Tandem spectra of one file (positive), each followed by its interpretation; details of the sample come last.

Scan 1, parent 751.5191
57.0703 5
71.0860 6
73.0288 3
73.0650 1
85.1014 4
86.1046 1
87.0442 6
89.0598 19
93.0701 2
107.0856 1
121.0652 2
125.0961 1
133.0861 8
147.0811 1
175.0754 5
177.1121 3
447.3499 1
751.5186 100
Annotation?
By mass alone: 107.0856 C8H11+, 93.0701 C7H9+, 89.0598 C4H9O2+, 87.0442 C4H7O2+, 85.1014 C6H13+, 73.0288 C3H5O2+, 71.0860 C5H11+, 57.0703 C4H9+. Commonly read as 89.0598 (polyethylene glycol unit), though other structures fit. Elutes at 4.5 min.

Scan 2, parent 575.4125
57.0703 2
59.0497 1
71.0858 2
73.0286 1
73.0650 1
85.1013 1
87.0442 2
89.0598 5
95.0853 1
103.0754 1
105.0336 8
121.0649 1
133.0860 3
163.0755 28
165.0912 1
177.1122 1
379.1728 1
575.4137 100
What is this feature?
[M+Na]+ of C29H60O9; a weak lead is CCCCCCCCCCCCCOCCOCCOCCOCCOCCOCCOCCOCCO or something close to it. This ion alone may not settle the call. Elutes at 4.5 min.
Fragment ions: 57.0703 C4H9+; 71.0858 C5H11+; 85.1013 C6H13+; 87.0442 C4H7O2+; 89.0598 C4H9O2+; 105.0336 C7H5O+; 121.0649 C8H9O+; 133.0860 C6H13O3+; 163.0755 C10H11O2+; 575.4137 C29H60NaO9+ precursor

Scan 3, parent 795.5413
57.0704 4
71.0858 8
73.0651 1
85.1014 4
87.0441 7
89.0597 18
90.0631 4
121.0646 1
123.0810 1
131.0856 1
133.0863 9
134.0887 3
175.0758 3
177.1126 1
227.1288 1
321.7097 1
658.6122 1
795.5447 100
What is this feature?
Ion C39H80NaO14+, likely [M+Na]+ of C39H80O14; structure open. This ion alone may not settle the call. Elutes at 4.5 min.
Fragment ions: 57.0704 C4H9+; 71.0858 C5H11+; 73.0651 C4H9O+; 85.1014 C6H13+; 87.0441 C4H7O2+; 89.0597 C4H9O2+; 121.0646 C8H9O+; 123.0810 C8H11O+; 131.0856 C10H11+; 133.0863 C6H13O3+; 175.0758 C11H11O2+; 177.1126 C8H17O4+; 227.1288 C12H19O4+; 795.5447 C39H80NaO14+ precursor

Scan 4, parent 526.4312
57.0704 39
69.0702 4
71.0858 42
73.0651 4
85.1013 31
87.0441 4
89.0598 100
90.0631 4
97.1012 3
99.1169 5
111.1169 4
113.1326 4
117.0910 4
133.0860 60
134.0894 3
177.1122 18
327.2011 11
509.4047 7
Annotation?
[M+NH4]+ of C27H56O8; a weak lead is CCCCCCCCCCCCCOCCOCCOCCOCCOCCOCCOCCO or something close to it. Elutes at 4.6 min.
Fragment ions: 57.0704 C4H9+; 69.0702 C5H9+; 71.0858 C5H11+; 85.1013 C6H13+; 99.1169 C7H15+; 111.1169 C8H15+; 117.0910 C6H13O2+; 327.2011 C14H31O8+; 509.4047 C27H57O8+
Structure candidates for C27H56O8 [M+NH4]+, most likely first: 0.69 CCCCCCCCCCCCCOCCOCCOCCOCCOCCOCCOCCO; 0.04 CC(C)CCCCCCCCCCOCCOCCOCCOCCOCCOCCOCCO; 0.27 not listed

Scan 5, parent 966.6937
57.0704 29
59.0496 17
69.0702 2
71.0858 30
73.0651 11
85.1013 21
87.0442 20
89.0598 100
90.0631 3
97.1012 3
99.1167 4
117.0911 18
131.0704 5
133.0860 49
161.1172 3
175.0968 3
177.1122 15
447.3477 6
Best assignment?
[M+NH4]+ of C47H96O18; a weak lead is CCCCCCCCCCCCCOCCOCCOCCOCCOCCOCCOCCOCCOCCOCCOCCOCCOCCOCCOCCOCCOCCO or something close to it. Elutes at 4.6 min.
Fragment ions: 57.0704 C4H9+; 59.0496 C3H7O+; 71.0858 C5H11+; 73.0651 C4H9O+; 85.1013 C6H13+; 87.0442 C4H7O2+; 89.0598 C4H9O2+; 117.0911 C6H13O2+; 131.0704 C6H11O3+; 133.0860 C6H13O3+; 177.1122 C8H17O4+; 447.3477 C28H47O4+
Structure candidates for C47H96O18 [M+NH4]+, most likely first: 0.28 CCCCCCCCCCCCCOCCOCCOCCOCCOCCOCCOCCOCCOCCOCCOCCOCCOCCOCCOCCOCCOCCO; 0.15 CC(C)CCCCCCCCCCOCCOCCOCCOCCOCCOCCOCCOCCOCCOCCOCCOCCOCCOCCOCCOCCOCCO; 0.57 not listed

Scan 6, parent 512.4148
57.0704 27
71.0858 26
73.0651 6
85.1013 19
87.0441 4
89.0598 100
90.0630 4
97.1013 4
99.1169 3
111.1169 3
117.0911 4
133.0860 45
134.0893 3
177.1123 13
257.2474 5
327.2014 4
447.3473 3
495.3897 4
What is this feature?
[M+NH4]+ of C26H54O8; a weak lead is Dodecylheptaglycol, CCCCCCCCCCCCOCCOCCOCCOCCOCCOCCOCCO or something close to it. Elutes at 4.6 min.
Fragment ions: 57.0704 C4H9+; 71.0858 C5H11+; 73.0651 C4H9O+; 85.1013 C6H13+; 89.0598 C4H9O2+; 97.1013 C7H13+; 117.0911 C6H13O2+; 133.0860 C6H13O3+; 177.1123 C8H17O4+; 257.2474 C16H33O2+; 327.2014 C14H31O8+; 495.3897 C26H55O8+
Structure candidates for C26H54O8 [M+NH4]+, most likely first: 0.54 Dodecylheptaglycol, CCCCCCCCCCCCOCCOCCOCCOCCOCCOCCOCCO; 0.46 not listed

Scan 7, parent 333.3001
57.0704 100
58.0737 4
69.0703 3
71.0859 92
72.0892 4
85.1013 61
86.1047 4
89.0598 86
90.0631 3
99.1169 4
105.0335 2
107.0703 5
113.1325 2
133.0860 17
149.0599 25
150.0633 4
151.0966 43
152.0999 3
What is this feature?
[M+H]+ of C19H40O4; a weak lead is 2-[2-(2-tridecoxyethoxy)ethoxy]ethanol, CCCCCCCCCCCCCOCCOCCOCCO or something close to it. Likely class: Organooxygen compounds. Elutes at 4.6 min.
Fragment ions: 57.0704 C4H9+; 71.0859 C5H11+; 85.1013 C6H13+; 99.1169 C7H15+; 107.0703 C4H11O3+; 151.0966 C6H15O4+
Structure candidates for C19H40O4 [M+H]+, most likely first: 0.65 2-[2-(2-tridecoxyethoxy)ethoxy]ethanol, CCCCCCCCCCCCCOCCOCCOCCO; 0.04 2-[2-[2-(11-methyldodecoxy)ethoxy]ethoxy]ethanol, CC(C)CCCCCCCCCCOCCOCCOCCO; 0.31 not listed

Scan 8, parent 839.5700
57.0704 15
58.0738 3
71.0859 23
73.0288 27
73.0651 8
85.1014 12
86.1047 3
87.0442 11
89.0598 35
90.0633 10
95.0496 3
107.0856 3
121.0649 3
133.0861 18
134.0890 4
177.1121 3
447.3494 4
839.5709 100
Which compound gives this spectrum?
Ion C41H84NaO15+, likely [M+Na]+ of C41H84O15; structure open. This ion alone may not settle the call. Elutes at 4.6 min.
Fragment ions: 57.0704 C4H9+; 71.0859 C5H11+; 73.0288 C3H5O2+; 73.0651 C4H9O+; 85.1014 C6H13+; 87.0442 C4H7O2+; 89.0598 C4H9O2+; 95.0496 C6H7O+; 107.0856 C8H11+; 121.0649 C8H9O+; 133.0861 C6H13O3+; 177.1121 C8H17O4+; 447.3494 C28H47O4+; 839.5709 C41H84NaO15+ precursor

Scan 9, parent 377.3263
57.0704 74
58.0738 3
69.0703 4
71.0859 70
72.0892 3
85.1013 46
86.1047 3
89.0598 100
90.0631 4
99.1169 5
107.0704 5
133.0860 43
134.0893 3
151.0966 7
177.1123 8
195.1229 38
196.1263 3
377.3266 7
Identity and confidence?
[M+H]+ of C21H44O5; a weak lead is 2-[2-[2-(2-tridecoxyethoxy)ethoxy]ethoxy]ethanol, CCCCCCCCCCCCCOCCOCCOCCOCCO or something close to it. Likely class: Organooxygen compounds. Elutes at 4.6 min.
Fragment ions: 57.0704 C4H9+; 69.0703 C5H9+; 71.0859 C5H11+; 85.1013 C6H13+; 99.1169 C7H15+; 107.0704 C4H11O3+; 151.0966 C6H15O4+; 195.1229 C8H19O5+; 377.3266 C21H45O5+ precursor
Structure candidates for C21H44O5 [M+H]+, most likely first: 0.58 2-[2-[2-(2-tridecoxyethoxy)ethoxy]ethoxy]ethanol, CCCCCCCCCCCCCOCCOCCOCCOCCO; 0.42 not listed

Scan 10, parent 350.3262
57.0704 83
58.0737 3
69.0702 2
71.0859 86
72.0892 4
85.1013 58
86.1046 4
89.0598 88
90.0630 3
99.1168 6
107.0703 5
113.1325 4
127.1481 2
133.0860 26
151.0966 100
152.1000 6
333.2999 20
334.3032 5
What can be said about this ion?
[M+NH4]+ of C19H40O4; a weak lead is 2-[2-(2-tridecoxyethoxy)ethoxy]ethanol, CCCCCCCCCCCCCOCCOCCOCCO or something close to it. Likely class: Organooxygen compounds. Elutes at 4.6 min.
Fragment ions: 57.0704 C4H9+; 71.0859 C5H11+; 85.1013 C6H13+; 99.1168 C7H15+; 107.0703 C4H11O3+; 113.1325 C8H17+; 151.0966 C6H15O4+; 333.2999 C19H41O4+
Structure candidates for C19H40O4 [M+NH4]+, most likely first: 0.59 2-[2-(2-tridecoxyethoxy)ethoxy]ethanol, CCCCCCCCCCCCCOCCOCCOCCO; 0.07 2-[2-[2-(11-methyldodecoxy)ethoxy]ethoxy]ethanol, CC(C)CCCCCCCCCCOCCOCCOCCO; 0.34 not listed

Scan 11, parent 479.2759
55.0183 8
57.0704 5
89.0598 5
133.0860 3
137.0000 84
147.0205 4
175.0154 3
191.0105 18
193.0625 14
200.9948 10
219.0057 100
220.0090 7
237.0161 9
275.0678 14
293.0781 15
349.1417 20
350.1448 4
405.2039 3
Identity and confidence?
By mass alone: 89.0598 C4H9O2+, 57.0704 C4H9+, 55.0183 C3H3O+. Elutes at 4.6 min.

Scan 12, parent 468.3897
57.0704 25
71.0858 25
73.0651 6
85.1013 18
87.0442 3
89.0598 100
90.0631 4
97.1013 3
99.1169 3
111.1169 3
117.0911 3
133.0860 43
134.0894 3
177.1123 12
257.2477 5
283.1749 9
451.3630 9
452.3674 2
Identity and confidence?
[M+NH4]+ of C24H50O7; a weak lead is Hexaethylene glycol monododecyl ether, CCCCCCCCCCCCOCCOCCOCCOCCOCCOCCO or something close to it. Elutes at 4.6 min.
Fragment ions: 57.0704 C4H9+; 71.0858 C5H11+; 73.0651 C4H9O+; 85.1013 C6H13+; 257.2477 C16H33O2+; 283.1749 C12H27O7+; 451.3630 C24H51O7+
Structure candidates for C24H50O7 [M+NH4]+, most likely first: 0.57 Hexaethylene glycol monododecyl ether, CCCCCCCCCCCCOCCOCCOCCOCCOCCOCCO; 0.43 not listed

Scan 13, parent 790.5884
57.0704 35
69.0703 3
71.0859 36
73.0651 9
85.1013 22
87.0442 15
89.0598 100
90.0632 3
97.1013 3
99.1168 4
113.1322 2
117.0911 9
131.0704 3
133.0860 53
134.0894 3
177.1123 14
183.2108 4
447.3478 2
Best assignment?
Ion C39H84NO14+, likely [M+NH4]+ of C39H80O14; structure open. Elutes at 4.6 min.
Fragment ions: 57.0704 C4H9+; 71.0859 C5H11+; 73.0651 C4H9O+; 85.1013 C6H13+; 87.0442 C4H7O2+; 89.0598 C4H9O2+; 117.0911 C6H13O2+; 133.0860 C6H13O3+; 177.1123 C8H17O4+
Structure candidates for C39H80O14 [M+NH4]+, most likely first: 0.26 CCCCCCCCCCCCCOCCOCCOCCOCCOCCOCCOCCOCCOCCOCCOCCOCCOCCO; 0.05 CC(C)CCCCCCCCCCOCCOCCOCCOCCOCCOCCOCCOCCOCCOCCOCCOCCOCCO; 0.69 not listed

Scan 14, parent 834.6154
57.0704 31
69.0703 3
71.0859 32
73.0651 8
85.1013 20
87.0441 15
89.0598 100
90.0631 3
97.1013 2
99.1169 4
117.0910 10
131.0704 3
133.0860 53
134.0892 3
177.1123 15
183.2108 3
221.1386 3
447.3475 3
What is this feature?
Ion C41H88NO15+, likely [M+NH4]+ of C41H84O15; structure open. Elutes at 4.6 min.
Fragment ions: 57.0704 C4H9+; 71.0859 C5H11+; 73.0651 C4H9O+; 85.1013 C6H13+; 87.0441 C4H7O2+; 89.0598 C4H9O2+; 117.0910 C6H13O2+; 133.0860 C6H13O3+; 177.1123 C8H17O4+
Structure candidates for C41H84O15 [M+NH4]+, most likely first: 0.28 CCCCCCCCCCCCCOCCOCCOCCOCCOCCOCCOCCOCCOCCOCCOCCOCCOCCOCCO; 0.06 CC(C)CCCCCCCCCCOCCOCCOCCOCCOCCOCCOCCOCCOCCOCCOCCOCCOCCOCCO; 0.66 not listed

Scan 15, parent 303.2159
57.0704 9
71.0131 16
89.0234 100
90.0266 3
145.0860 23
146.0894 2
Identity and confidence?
Tentatively dibutyl 2-butoxybutanedioate, CCCCOC(=O)CC(OCCCC)C(=O)OCCCC (C16H30O5, [M+H]+). Elutes at 4.6 min.
Fragment ions: 57.0704 C4H9+; 71.0131 C3H3O2+; 89.0234 C3H5O3+; 145.0860 C7H13O3+
Structure candidates for C16H30O5 [M+H]+, most likely first: 0.60 dibutyl 2-butoxybutanedioate, CCCCOC(=O)CC(OCCCC)C(=O)OCCCC; 0.09 bis(2-methylpropyl) 2-(2-methylpropoxy)butanedioate, CC(C)COC(=O)CC(OCC(C)C)C(=O)OCC(C)C; 0.31 not listed

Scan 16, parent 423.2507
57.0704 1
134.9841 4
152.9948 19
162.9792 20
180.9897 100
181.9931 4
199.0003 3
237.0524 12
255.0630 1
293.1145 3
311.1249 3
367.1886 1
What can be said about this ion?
Tentatively dibutyl 2-dibutoxyphosphorylbutanedioate, CCCCOC(=O)CC(C(=O)OCCCC)P(=O)(OCCCC)OCCCC (C20H39O7P, [M+H]+). Elutes at 4.6 min.
Fragment ions: 152.9948 C3H6O5P+; 162.9792 C4H4O5P+; 180.9897 C4H6O6P+; 237.0524 C8H14O6P+
Structure candidates for C20H39O7P [M+H]+, most likely first: 0.63 dibutyl 2-dibutoxyphosphorylbutanedioate, CCCCOC(=O)CC(C(=O)OCCCC)P(=O)(OCCCC)OCCCC; 0.37 not listed

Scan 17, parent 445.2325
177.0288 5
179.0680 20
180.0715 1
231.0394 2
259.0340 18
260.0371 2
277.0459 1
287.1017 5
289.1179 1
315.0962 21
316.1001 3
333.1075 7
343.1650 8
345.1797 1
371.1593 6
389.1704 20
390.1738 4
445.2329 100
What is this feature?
Tentatively dibutyl 2-dibutoxyphosphorylbutanedioate, CCCCOC(=O)CC(C(=O)OCCCC)P(=O)(OCCCC)OCCCC (C20H39O7P, [M+Na]+). Elutes at 4.7 min.
Fragment ions: 177.0288 C4H11NaO4P+; 179.0680 C8H12NaO3+; 231.0394 C7H13NaO5P+; 259.0340 C8H13NaO6P+; 277.0459 C8H15NaO7P+; 287.1017 C11H21NaO5P+; 289.1179 C11H23NaO5P+; 315.0962 C12H21NaO6P+; 333.1075 C12H23NaO7P+; 345.1797 C15H31NaO5P+; 371.1593 C16H29NaO6P+; 389.1704 C16H31NaO7P+; 445.2329 C20H39NaO7P+ precursor
Structure candidates for C20H39O7P [M+Na]+, most likely first: 0.54 dibutyl 2-dibutoxyphosphorylbutanedioate, CCCCOC(=O)CC(C(=O)OCCCC)P(=O)(OCCCC)OCCCC; 0.06 CC(C)COC(=O)CC(C(=O)OCC(C)C)P(=O)(OCC(C)C)OCC(C)C (in silico); 0.40 not listed

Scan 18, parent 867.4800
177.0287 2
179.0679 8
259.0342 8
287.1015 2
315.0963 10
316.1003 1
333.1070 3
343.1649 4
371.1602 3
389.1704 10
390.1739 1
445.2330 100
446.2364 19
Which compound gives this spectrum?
Ion formula probably C40H78NaO14P2+. Elutes at 4.7 min.
Fragment ions: 179.0679 C8H12NaO3+; 259.0342 C8H13NaO6P+; 315.0963 C12H21NaO6P+

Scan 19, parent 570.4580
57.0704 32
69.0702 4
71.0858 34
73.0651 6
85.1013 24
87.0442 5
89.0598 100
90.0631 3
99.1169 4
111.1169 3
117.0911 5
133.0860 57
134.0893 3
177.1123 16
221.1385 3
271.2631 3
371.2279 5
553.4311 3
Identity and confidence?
[M+NH4]+ of C29H60O9; a weak lead is CCCCCCCCCCCCCOCCOCCOCCOCCOCCOCCOCCOCCO or something close to it. Elutes at 4.7 min.
Fragment ions: 57.0704 C4H9+; 71.0858 C5H11+; 73.0651 C4H9O+; 85.1013 C6H13+; 87.0442 C4H7O2+; 89.0598 C4H9O2+; 99.1169 C7H15+; 117.0911 C6H13O2+; 133.0860 C6H13O3+; 177.1123 C8H17O4+; 371.2279 C16H35O9+
Structure candidates for C29H60O9 [M+NH4]+, most likely first: 0.41 CCCCCCCCCCCCCOCCOCCOCCOCCOCCOCCOCCOCCO; 0.10 CC(C)CCCCCCCCCCOCCOCCOCCOCCOCCOCCOCCOCCO; 0.49 not listed

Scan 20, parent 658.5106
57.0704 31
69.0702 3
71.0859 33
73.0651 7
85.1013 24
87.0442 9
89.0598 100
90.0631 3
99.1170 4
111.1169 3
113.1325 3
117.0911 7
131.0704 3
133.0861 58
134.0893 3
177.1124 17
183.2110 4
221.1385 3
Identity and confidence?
[M+NH4]+ of C33H68O11; a weak lead is C13-Alcohol-10-ethoxylate, CCCCCCCCCCCCCOCCOCCOCCOCCOCCOCCOCCOCCOCCOCCO or something close to it. Elutes at 4.7 min.
Fragment ions: 57.0704 C4H9+; 71.0859 C5H11+; 73.0651 C4H9O+; 85.1013 C6H13+; 87.0442 C4H7O2+; 89.0598 C4H9O2+; 99.1170 C7H15+; 117.0911 C6H13O2+; 133.0861 C6H13O3+; 177.1124 C8H17O4+; 183.2110 C13H27+
Structure candidates for C33H68O11 [M+NH4]+, most likely first: 0.38 C13-Alcohol-10-ethoxylate, CCCCCCCCCCCCCOCCOCCOCCOCCOCCOCCOCCOCCOCCOCCO; 0.04 CC(C)CCCCCCCCCCOCCOCCOCCOCCOCCOCCOCCOCCOCCOCCO; 0.58 not listed

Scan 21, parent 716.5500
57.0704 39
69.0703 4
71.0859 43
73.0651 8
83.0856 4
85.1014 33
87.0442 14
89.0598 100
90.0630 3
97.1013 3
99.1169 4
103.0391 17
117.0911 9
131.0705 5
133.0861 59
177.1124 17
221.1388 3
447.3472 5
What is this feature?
[M+NH4]+ of C36H74O12; a weak lead is CCCCCCCCCCCCCCOCCOCCOCCOCCOCCOCCOCCOCCOCCOCCOCCO or something close to it. Elutes at 4.7 min.
Fragment ions: 57.0704 C4H9+; 69.0703 C5H9+; 71.0859 C5H11+; 73.0651 C4H9O+; 83.0856 C6H11+; 85.1014 C6H13+; 87.0442 C4H7O2+; 89.0598 C4H9O2+; 103.0391 C4H7O3+; 117.0911 C6H13O2+; 131.0705 C6H11O3+; 133.0861 C6H13O3+; 177.1124 C8H17O4+
Structure candidates for C36H74O12 [M+NH4]+, most likely first: 0.56 CCCCCCCCCCCCCCOCCOCCOCCOCCOCCOCCOCCOCCOCCOCCOCCO; 0.44 not listed

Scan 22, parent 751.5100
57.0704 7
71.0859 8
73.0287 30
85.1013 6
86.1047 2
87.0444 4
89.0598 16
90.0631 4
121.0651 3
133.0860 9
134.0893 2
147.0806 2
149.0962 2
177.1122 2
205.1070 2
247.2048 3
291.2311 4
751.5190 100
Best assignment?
By mass alone: 89.0598 C4H9O2+, 87.0444 C4H7O2+, 85.1013 C6H13+, 73.0287 C3H5O2+, 71.0859 C5H11+, 57.0704 C4H9+. Commonly read as 89.0598 (polyethylene glycol unit), though other structures fit. Elutes at 4.7 min.

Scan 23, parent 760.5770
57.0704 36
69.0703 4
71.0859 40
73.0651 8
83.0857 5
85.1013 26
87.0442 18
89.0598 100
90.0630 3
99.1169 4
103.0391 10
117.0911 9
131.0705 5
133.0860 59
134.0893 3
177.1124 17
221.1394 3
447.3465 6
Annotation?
Ion C38H82NO13+, likely [M+NH4]+ of C38H78O13; structure open. Elutes at 4.7 min.
Fragment ions: 57.0704 C4H9+; 71.0859 C5H11+; 73.0651 C4H9O+; 83.0857 C6H11+; 85.1013 C6H13+; 87.0442 C4H7O2+; 89.0598 C4H9O2+; 99.1169 C7H15+; 103.0391 C4H7O3+; 117.0911 C6H13O2+; 131.0705 C6H11O3+; 133.0860 C6H13O3+; 177.1124 C8H17O4+
Structure candidates for C38H78O13 [M+NH4]+, most likely first: 0.30 CCCCCCCCCCCCCCOCCOCCOCCOCCOCCOCCOCCOCCOCCOCCOCCOCCO; 0.70 not listed

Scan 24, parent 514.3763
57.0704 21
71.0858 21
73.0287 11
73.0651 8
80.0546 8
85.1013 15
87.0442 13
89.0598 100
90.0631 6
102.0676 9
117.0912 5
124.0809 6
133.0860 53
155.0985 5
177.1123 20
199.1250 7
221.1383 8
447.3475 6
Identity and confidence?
Ion formula probably C28H52NO7+. This scan alone may not settle the call. Elutes at 4.7 min.
Fragment ions: 57.0704 C4H9+; 71.0858 C5H11+; 73.0287 C3H5O2+; 73.0651 C4H9O+; 85.1013 C6H13+; 87.0442 C4H7O2+; 117.0912 C6H13O2+

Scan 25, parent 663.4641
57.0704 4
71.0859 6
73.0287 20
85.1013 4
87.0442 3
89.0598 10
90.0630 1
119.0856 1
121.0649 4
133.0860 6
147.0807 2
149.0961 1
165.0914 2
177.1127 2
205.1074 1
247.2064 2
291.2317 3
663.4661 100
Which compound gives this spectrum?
[M+Na]+ of C33H68O11; a weak lead is C13-Alcohol-10-ethoxylate, CCCCCCCCCCCCCOCCOCCOCCOCCOCCOCCOCCOCCOCCOCCO or something close to it. This ion alone may not settle the call. Elutes at 4.7 min.
Fragment ions: 57.0704 C4H9+; 71.0859 C5H11+; 73.0287 C3H5O2+; 85.1013 C6H13+; 87.0442 C4H7O2+; 89.0598 C4H9O2+; 119.0856 C9H11+; 121.0649 C8H9O+; 133.0860 C6H13O3+; 147.0807 C10H11O+; 149.0961 C10H13O+; 165.0914 C10H13O2+; 177.1127 C8H17O4+; 205.1074 C9H17O5+; 247.2064 C17H27O+; 663.4661 C33H68NaO11+ precursor

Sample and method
Source: Homo sapiens
Instrument: Q Exactive
Method: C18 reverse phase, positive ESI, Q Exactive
Extract: ethanol-water (9:1)
Time: day 2
Material: oral cavity swab
